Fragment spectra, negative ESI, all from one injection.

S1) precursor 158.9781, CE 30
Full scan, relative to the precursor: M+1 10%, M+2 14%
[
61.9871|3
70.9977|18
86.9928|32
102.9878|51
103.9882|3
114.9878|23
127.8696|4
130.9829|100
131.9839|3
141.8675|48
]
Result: Likely magnesium adduct ion: MgC3H3O6-. This scan alone may not settle the call. (p = 0.84). Elutes at 81 s.

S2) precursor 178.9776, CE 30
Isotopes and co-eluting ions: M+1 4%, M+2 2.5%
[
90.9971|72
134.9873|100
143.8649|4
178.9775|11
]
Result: Likely inorganic or metal-containing ion. This scan alone may not settle the call. (p = 0.78). Elutes at 82 s.

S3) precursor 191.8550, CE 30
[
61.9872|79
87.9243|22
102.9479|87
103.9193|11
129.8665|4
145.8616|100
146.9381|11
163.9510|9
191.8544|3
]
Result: Likely inorganic or metal-containing ion. (p = 0.80) The spectrum may be mixed. Elutes at 82 s.

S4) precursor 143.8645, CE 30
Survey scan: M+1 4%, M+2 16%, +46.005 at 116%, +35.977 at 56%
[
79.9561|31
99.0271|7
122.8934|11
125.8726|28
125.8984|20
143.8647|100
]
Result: Likely inorganic or metal-containing ion. (p = 0.80). Elutes at 82 s.

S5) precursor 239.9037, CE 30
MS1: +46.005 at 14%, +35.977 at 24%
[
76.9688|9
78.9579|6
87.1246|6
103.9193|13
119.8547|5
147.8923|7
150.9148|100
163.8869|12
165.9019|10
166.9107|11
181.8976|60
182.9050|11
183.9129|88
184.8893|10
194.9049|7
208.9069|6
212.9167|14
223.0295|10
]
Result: Likely inorganic or metal-containing ion. (p = 0.80). Elutes at 82 s.

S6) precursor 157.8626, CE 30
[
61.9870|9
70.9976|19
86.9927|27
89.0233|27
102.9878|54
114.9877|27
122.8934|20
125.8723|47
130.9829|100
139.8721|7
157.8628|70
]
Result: Likely inorganic or metal-containing ion. This scan alone may not settle the call. (p = 0.78). Elutes at 82 s.

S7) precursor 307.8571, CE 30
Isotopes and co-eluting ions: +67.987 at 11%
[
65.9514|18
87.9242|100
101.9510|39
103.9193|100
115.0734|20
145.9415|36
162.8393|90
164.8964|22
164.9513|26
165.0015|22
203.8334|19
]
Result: Likely inorganic or metal-containing ion. (p = 0.80). Elutes at 83 s.

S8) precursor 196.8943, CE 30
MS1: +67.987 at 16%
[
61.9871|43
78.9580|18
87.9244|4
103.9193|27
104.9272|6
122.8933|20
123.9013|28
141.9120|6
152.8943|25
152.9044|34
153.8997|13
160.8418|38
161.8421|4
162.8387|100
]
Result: Likely inorganic or metal-containing ion. (p = 0.80). Elutes at 83 s.

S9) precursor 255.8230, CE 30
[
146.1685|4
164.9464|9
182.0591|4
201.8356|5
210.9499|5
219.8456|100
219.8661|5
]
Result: Likely inorganic or metal-containing ion. (p = 0.80). Elutes at 83 s.

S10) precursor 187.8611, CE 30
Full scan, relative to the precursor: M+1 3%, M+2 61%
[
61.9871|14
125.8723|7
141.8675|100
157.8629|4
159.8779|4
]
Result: Likely inorganic or metal-containing ion. (p = 0.80). Elutes at 83 s.

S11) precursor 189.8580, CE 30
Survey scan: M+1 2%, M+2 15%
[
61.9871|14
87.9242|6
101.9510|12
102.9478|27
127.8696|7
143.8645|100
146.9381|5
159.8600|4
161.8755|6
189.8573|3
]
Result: Likely inorganic or metal-containing ion. (p = 0.80). Elutes at 83 s.

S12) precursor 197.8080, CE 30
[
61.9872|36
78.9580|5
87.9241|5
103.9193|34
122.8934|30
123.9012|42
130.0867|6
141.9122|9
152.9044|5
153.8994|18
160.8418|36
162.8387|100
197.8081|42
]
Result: Likely inorganic or metal-containing ion. This scan alone may not settle the call. (p = 0.78) The spectrum may be mixed. Elutes at 83 s.

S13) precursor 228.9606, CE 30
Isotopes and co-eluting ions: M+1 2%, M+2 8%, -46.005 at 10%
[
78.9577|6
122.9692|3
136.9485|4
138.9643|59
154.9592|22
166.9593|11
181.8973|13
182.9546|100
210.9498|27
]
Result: Likely inorganic or metal-containing ion. (p = 0.80). Elutes at 84 s.

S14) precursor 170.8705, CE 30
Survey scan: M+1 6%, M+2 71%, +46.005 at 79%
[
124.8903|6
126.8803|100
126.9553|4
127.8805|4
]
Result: Likely inorganic or metal-containing ion. (p = 0.80). Elutes at 84 s.

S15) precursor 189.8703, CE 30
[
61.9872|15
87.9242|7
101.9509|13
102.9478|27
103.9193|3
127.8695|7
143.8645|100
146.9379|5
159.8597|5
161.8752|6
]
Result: Likely inorganic or metal-containing ion. (p = 0.80) The spectrum may be mixed. Elutes at 84 s.

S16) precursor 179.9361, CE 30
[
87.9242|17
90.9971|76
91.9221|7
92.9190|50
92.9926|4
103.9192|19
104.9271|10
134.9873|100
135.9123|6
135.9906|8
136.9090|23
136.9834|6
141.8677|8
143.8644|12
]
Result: Likely inorganic or metal-containing ion. (p = 0.80) The spectrum may be mixed. Elutes at 84 s.

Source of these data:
Organism or sample type: Homo sapiens
MS platform: Thermo Q Exactive Orbitrap
Sample metadata: strain: 5637 bladder cancer cell line; material: cultured cells; method: negative mode, reversed phase; time: 24 h; chromatography: Reversed phase; Acquity UPLC HSS T3 (150 x 2.1mm,1.8um); treatment: Hypoxia plus glucose restriction
Dataset: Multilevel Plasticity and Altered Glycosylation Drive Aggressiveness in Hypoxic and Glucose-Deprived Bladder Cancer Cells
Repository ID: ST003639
